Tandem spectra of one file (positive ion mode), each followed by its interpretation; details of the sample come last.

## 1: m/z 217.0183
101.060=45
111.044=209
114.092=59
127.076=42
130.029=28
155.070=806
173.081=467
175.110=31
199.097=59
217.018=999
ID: Low-mass fragments fit 111.044 C6H7O2+. RT = 38.2 min

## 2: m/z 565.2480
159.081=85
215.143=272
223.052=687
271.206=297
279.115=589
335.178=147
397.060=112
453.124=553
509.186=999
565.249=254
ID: Best ion formula, uncertain: C29H43O7P2+. RT = 36.8 min.
Annotated peaks: 159.081 C11H11O+ | 215.143 C15H19O+ | 223.052 C11H12O3P+ | 271.206 C19H27O+ | 279.115 C15H20O3P+ | 335.178 C19H28O3P+ | 397.060 C17H19O7P2+ | 453.124 C21H27O7P2+ | 509.186 C25H35O7P2+ loss of C4H8 | 565.249 C29H43O7P2+ precursor

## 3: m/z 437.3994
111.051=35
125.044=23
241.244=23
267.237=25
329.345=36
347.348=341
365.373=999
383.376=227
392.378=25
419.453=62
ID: Best ion formula, uncertain: C28H53O3+. A better scan would help confirm this. Much of the strong signal is not assigned to this ion. RT = 36.4 min

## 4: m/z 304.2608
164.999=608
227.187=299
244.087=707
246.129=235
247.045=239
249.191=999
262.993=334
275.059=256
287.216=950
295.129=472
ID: Best ion formula, uncertain: C18H35NNaO+. Another ion of the same compound would help confirm this. Much of the strong signal is not assigned to this ion. RT = 36.6 min

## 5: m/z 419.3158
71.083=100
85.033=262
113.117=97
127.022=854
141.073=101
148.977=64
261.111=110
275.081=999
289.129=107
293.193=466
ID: Composition C26H43O4+; not identified further. A better scan would help confirm this. Much of the strong signal is not assigned to this ion. RT = 37.7 min

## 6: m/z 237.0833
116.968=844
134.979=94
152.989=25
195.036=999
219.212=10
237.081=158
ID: Reads as calcium adduct ion (CaC8H21O3S+). RT = 37.6 min

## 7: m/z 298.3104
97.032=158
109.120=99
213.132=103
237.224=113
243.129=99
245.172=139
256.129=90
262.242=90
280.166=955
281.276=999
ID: Best ion formula, uncertain: C19H40NO+. RT = 36.6 min

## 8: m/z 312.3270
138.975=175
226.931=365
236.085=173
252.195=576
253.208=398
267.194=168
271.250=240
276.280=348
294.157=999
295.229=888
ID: Best ion formula, uncertain: C20H42NO+. A better scan would help confirm this. RT = 38.2 min

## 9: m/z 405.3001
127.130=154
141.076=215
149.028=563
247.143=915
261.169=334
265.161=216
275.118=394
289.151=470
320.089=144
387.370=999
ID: Best ion formula, uncertain: C25H41O4+. A better scan would help confirm this. Much of the strong signal is not assigned to this ion. RT = 36.5 min

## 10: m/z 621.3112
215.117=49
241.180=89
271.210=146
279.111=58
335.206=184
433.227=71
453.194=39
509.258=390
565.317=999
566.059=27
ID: Composition C33H51O7P2+; not identified further. A better scan would help confirm this. RT = 36.7 min

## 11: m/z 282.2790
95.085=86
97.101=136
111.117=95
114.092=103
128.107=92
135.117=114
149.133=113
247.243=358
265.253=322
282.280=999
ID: Tentatively the lipid FA 18:1 amide (C18H35NO, [M+H]+). RT = 37.1 min.
Annotated peaks: 95.085 C7H11+ | 97.101 C7H13+ | 111.117 C8H15+ | 114.092 C6H12NO+ | 128.107 C7H14NO+ | 135.117 C10H15+ | 149.133 C11H17+ | 247.243 C18H31+ loss of H2O + NH3 | 265.253 C18H33O+ loss of NH3 | 282.280 C18H36NO+ precursor

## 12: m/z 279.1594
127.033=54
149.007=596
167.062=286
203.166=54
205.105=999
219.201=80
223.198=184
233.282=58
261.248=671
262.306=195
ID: Composition C16H23O4+; not identified further. A better scan would help confirm this. Much of the strong signal is not assigned to this ion. RT = 38.5 min

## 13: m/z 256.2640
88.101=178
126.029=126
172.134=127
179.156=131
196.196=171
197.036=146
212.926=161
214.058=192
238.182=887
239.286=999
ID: Not annotated. RT = 38.3 min

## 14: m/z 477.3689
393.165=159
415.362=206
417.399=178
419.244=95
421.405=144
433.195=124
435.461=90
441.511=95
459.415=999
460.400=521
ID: Best ion formula, uncertain: C28H49N2O4+. A better scan would help confirm this. RT = 38.0 min

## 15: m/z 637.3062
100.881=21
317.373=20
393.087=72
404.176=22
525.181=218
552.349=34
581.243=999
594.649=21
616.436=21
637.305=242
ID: [M+H]+ of C33H50O8P2; best candidate, uncertain: CC(C)(C)c1ccc(OP2(=O)OCC3(CO2)COP(=O)(Oc2ccc(C(C)(C)C)cc2C(C)(C)C)OC3)c(C(C)(C)C)c1. A better scan would help confirm this. RT = 36.7 min.
Possible structures for C33H50O8P2 [M+H]+ (probability): CC(C)(C)c1ccc(OP2(=O)OCC3(CO2)COP(=O)(Oc2ccc(C(C)(C)C)cc2C(C)(C)C)OC3)c(C(C)(C)C)c1, p=0.60 | something else, p=0.40
Annotated peaks: 393.087 C15H23O8P2+ | 525.181 C25H35O8P2+ | 581.243 C29H43O8P2+ loss of C4H8 | 637.305 C33H51O8P2+ precursor

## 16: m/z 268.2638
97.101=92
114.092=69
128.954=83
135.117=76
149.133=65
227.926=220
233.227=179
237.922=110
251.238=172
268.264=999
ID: Composition C17H34NO+; not identified further. RT = 38.8 min.
Annotated peaks: 97.101 C7H13+ | 114.092 C6H12NO+ | 135.117 C10H15+ | 233.227 C17H29+ loss of H2O + NH3 | 251.238 C17H31O+ loss of NH3 | 268.264 C17H34NO+ precursor

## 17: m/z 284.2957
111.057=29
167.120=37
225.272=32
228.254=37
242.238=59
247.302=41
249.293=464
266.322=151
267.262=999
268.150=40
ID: Best ion formula, uncertain: C18H38NO+. A better scan would help confirm this. Much of the strong signal is not assigned to this ion. RT = 38.2 min

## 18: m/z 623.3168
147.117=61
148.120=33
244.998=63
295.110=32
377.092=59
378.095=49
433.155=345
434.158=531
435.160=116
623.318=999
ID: Best ion formula, uncertain: C33H51O7P2+. What was isolated is the M+2 isotope of that ion. RT = 36.9 min

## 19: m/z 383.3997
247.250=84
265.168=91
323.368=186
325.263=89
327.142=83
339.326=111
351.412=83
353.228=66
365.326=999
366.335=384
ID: Best ion formula, uncertain: C24H51N2O+. A better scan would help confirm this. RT = 37.8 min

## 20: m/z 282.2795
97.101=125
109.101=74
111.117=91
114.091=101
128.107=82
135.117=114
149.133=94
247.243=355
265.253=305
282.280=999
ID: Tentatively the lipid FA 18:1 amide (C18H35NO, [M+H]+). RT = 38.1 min.
Annotated peaks: 97.101 C7H13+ | 109.101 C8H13+ | 111.117 C8H15+ | 114.091 C6H12NO+ | 128.107 C7H14NO+ | 135.117 C10H15+ | 149.133 C11H17+ | 247.243 C18H31+ loss of H2O + NH3 | 265.253 C18H33O+ loss of NH3 | 282.280 C18H36NO+ precursor

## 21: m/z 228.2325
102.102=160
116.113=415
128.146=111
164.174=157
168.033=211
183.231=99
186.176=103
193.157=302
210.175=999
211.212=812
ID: Best ion formula, uncertain: C14H30NO+. A better scan would help confirm this. RT = 38.0 min

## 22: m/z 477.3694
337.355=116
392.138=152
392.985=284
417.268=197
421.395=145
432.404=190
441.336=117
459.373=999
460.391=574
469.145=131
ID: Best ion formula, uncertain: C28H49N2O4+. A better scan would help confirm this. Much of the strong signal is not assigned to this ion. RT = 39.1 min

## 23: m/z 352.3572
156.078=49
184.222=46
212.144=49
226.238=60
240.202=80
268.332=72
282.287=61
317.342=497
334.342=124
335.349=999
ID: Composition C23H46NO+; not identified further. A better scan would help confirm this. Much of the strong signal is not assigned to this ion. RT = 38.5 min

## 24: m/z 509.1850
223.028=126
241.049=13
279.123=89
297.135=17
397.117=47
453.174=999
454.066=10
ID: Tentative formulas, best first: C26H29N4O5S+ (95% of fragment height). RT = 36.9 min

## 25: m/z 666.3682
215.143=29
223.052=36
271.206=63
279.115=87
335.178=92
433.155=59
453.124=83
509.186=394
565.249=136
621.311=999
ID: Tentative formulas, best first: C35H58NO7P2+ (100% of fragment height). Losses from the precursor: C2H7N to 621.311. RT = 36.9 min

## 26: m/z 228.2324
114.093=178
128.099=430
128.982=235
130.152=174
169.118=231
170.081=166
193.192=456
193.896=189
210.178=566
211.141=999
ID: Best ion formula, uncertain: C14H30NO+. RT = 38.9 min

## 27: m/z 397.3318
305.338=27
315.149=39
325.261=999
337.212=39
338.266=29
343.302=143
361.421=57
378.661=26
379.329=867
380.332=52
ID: Composition C24H45O4+; not identified further. A better scan would help confirm this. Much of the strong signal is not assigned to this ion. RT = 39.1 min

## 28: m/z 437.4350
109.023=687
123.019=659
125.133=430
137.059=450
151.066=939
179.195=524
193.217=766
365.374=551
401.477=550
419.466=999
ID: Composition C29H57O2+; not identified further. A better scan would help confirm this. Much of the strong signal is not assigned to this ion. RT = 38.1 min

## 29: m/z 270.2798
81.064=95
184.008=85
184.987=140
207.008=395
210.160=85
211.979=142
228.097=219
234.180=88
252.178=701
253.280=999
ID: Composition C17H36NO+; not identified further. A better scan would help confirm this. RT = 38.4 min

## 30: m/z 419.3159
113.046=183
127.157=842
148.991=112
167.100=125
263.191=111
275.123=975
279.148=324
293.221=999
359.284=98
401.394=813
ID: Best ion formula, uncertain: C26H43O4+. A better scan would help confirm this. Much of the strong signal is not assigned to this ion. RT = 36.6 min

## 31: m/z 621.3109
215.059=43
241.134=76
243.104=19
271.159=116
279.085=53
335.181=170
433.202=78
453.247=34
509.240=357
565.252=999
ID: Composition C33H51O7P2+; not identified further. A better scan would help confirm this. RT = 39.0 min

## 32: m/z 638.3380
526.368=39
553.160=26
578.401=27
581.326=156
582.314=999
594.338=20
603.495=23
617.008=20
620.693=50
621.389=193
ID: Best ion formula, uncertain: C33H54NO7P2+. Another ion of the same compound would help confirm this. RT = 37.8 min.
Annotated peaks: 582.314 C30H50NO6P2+ loss of C3H4O

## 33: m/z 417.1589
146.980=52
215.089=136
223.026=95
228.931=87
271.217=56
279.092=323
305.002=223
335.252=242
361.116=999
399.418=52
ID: Best ion formula, uncertain: C19H31O6P2+. A better scan would help confirm this. Much of the strong signal is not assigned to this ion. RT = 37.4 min

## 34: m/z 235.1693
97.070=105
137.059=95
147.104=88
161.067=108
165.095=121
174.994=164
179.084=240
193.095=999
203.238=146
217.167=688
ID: Best ion formula, uncertain: C15H23O2+. A better scan would help confirm this. Much of the strong signal is not assigned to this ion. RT = 38.7 min

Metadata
Organism or sample type: Homo sapiens
Acquired on: LTQ Orbitrap Velos
Sample: method: lipidomics, positive mode; material: Calu-3 2B4 cells; time: 7 hours; treatment: mock infection
Study: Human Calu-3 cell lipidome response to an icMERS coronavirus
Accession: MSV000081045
